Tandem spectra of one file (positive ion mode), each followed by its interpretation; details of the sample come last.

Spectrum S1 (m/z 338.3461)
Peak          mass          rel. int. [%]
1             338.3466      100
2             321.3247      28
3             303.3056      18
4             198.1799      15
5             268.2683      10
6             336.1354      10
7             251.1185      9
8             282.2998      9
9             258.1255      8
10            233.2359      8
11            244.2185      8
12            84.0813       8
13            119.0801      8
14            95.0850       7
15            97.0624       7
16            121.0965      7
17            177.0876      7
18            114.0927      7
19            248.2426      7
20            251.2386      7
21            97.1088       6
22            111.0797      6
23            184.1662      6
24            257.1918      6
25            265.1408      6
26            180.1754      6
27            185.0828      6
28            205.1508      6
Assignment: Fragments with one fitting formula: 121.0965 C4H13N2O2+, 95.0850 C7H11+, 84.0813 C5H10N+. Elutes at 7.8 min.

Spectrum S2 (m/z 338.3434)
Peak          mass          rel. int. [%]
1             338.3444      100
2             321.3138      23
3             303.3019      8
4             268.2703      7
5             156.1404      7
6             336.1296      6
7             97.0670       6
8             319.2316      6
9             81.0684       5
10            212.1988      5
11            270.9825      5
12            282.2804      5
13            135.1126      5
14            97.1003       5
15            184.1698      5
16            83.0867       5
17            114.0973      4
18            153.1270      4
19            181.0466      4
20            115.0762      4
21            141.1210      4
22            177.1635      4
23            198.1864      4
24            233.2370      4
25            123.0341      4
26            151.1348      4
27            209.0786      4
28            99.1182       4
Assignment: Neutral losses: C4H8 to 282.2804. Fragments with one fitting formula: 115.0762 C6H11O2+, 97.1003 C7H13+. Elutes at 7.8 min.

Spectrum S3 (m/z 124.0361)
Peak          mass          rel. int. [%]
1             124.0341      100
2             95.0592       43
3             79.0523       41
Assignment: Tentative composition C4H7NNaO2+. A better scan would help confirm this. Elutes at 8.1 min.

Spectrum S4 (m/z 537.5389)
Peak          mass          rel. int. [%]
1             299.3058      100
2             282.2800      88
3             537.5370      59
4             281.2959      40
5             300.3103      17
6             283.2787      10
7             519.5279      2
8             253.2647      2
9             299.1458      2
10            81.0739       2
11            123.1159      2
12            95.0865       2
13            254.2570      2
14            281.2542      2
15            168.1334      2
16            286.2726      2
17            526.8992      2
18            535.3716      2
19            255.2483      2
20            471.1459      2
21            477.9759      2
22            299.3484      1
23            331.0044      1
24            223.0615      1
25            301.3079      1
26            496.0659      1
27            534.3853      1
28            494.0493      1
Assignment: Tentatively N-[2-(hexadecanoylamino)ethyl]hexadecanamide, CCCCCCCCCCCCCCCC(=O)NCCNC(=O)CCCCCCCCCCCCCCC or a related isomer (C34H68N2O2, [M+H]+). Estimated probability 0.66. Elutes at 7.4 min.
Chance of each structure for C34H68N2O2 [M+H]+: 0.66 N-[2-(hexadecanoylamino)ethyl]hexadecanamide, CCCCCCCCCCCCCCCC(=O)NCCNC(=O)CCCCCCCCCCCCCCC; 0.34 none of these

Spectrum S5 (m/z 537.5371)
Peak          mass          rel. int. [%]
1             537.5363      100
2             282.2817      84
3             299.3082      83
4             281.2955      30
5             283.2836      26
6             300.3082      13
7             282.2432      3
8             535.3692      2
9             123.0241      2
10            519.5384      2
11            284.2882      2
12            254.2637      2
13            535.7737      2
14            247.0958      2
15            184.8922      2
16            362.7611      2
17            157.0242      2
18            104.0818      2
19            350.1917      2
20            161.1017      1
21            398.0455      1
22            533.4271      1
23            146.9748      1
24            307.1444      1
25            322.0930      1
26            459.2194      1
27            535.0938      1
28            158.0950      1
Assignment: Composition C34H69N2O2+; not identified further. A better scan would help confirm this. Elutes at 7.5 min.

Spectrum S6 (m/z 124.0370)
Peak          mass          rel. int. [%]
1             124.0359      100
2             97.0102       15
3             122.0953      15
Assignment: Tentative composition C4H7NNaO2+. A better scan would help confirm this. Elutes at 7.4 min.

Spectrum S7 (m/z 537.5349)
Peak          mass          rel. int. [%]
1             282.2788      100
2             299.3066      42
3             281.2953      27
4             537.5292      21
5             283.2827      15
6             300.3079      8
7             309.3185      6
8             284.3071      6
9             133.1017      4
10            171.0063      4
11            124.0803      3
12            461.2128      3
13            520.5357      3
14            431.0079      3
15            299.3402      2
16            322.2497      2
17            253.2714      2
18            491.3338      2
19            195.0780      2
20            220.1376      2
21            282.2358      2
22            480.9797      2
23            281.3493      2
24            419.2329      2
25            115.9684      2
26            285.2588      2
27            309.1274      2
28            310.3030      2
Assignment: Assigned ions: 299.3066 C18H39N2O+, 282.2788 C18H36NO+, 281.2953 C18H37N2+. Tentatively N-[2-(hexadecanoylamino)ethyl]hexadecanamide, CCCCCCCCCCCCCCCC(=O)NCCNC(=O)CCCCCCCCCCCCCCC or a related isomer (C34H68N2O2, [M+H]+). Class: Fatty Acyls. Estimated probability 0.66. Elutes at 7.5 min.
Chance of each structure for C34H68N2O2 [M+H]+: 0.66 N-[2-(hexadecanoylamino)ethyl]hexadecanamide, CCCCCCCCCCCCCCCC(=O)NCCNC(=O)CCCCCCCCCCCCCCC; 0.34 none of these

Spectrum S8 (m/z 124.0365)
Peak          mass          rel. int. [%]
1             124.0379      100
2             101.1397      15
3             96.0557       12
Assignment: Tentative composition C4H7NNaO2+. A better scan would help confirm this. Elutes at 7.5 min.

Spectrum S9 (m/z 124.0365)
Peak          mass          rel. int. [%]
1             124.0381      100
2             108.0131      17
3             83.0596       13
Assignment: Tentative composition C4H7NNaO2+. A better scan would help confirm this. Elutes at 7.7 min.

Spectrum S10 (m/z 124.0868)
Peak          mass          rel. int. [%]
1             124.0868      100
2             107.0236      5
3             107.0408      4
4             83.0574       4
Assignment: Tentative composition C6H10N3+. Elutes at 8.3 min.

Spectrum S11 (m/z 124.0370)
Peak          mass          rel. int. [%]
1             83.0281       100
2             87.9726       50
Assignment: Tentative composition C4H7NNaO2+. A better scan would help confirm this. Elutes at 7.5 min.

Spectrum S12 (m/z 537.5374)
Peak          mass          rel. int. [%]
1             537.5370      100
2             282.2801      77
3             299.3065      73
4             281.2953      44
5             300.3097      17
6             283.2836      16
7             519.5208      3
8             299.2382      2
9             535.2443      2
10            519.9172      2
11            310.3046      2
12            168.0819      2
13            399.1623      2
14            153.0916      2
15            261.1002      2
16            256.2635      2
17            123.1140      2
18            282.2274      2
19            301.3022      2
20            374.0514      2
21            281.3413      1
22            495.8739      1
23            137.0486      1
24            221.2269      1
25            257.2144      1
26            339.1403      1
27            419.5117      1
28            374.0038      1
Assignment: Tentatively N-[2-(hexadecanoylamino)ethyl]hexadecanamide, CCCCCCCCCCCCCCCC(=O)NCCNC(=O)CCCCCCCCCCCCCCC or a related isomer (C34H68N2O2, [M+H]+). Estimated probability 0.65. Elutes at 7.4 min.
Chance of each structure for C34H68N2O2 [M+H]+: 0.65 N-[2-(hexadecanoylamino)ethyl]hexadecanamide, CCCCCCCCCCCCCCCC(=O)NCCNC(=O)CCCCCCCCCCCCCCC; 0.35 none of these

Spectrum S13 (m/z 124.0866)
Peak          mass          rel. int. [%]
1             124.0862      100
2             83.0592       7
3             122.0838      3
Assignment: Composition C6H10N3+; not identified further. A better scan would help confirm this. Estimated probability 0.98. Elutes at 8.4 min.

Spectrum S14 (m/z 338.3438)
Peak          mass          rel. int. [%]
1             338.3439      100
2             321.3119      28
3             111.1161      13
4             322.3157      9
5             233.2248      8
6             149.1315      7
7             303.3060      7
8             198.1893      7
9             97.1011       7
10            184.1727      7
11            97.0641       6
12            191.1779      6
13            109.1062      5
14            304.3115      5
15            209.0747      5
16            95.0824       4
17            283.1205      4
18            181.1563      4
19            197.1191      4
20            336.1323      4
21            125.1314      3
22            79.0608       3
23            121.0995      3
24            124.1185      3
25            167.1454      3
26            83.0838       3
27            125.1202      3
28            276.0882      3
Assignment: Neutral losses: H2O + NH3 to 303.3060. Fragments: 303.3060 C22H39+, 149.1315 C11H17+, 125.1314 C9H17+, 111.1161 C8H15+, 97.1011 C7H13+, 97.0641 C6H9O+. Tentative composition C22H44NO+. Elutes at 7.8 min.

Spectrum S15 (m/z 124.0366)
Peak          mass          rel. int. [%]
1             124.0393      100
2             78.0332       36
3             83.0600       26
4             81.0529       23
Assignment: Tentative composition C4H7NNaO2+. A better scan would help confirm this. Elutes at 7.9 min.

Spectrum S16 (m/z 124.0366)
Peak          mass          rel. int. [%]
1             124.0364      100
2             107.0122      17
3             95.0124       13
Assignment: Tentative composition C4H7NNaO2+. A better scan would help confirm this. Elutes at 7.6 min.

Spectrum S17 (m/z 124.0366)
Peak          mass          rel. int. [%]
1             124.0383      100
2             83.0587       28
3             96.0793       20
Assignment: Tentative composition C4H7NNaO2+. A better scan would help confirm this. Elutes at 8.0 min.

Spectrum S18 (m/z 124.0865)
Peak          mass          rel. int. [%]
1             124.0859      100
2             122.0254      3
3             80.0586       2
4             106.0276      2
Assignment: Tentative composition C6H10N3+. Elutes at 8.3 min.

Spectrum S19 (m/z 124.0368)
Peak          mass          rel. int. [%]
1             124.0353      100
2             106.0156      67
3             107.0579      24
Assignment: Tentative composition C4H7NNaO2+. A better scan would help confirm this. Elutes at 7.6 min.
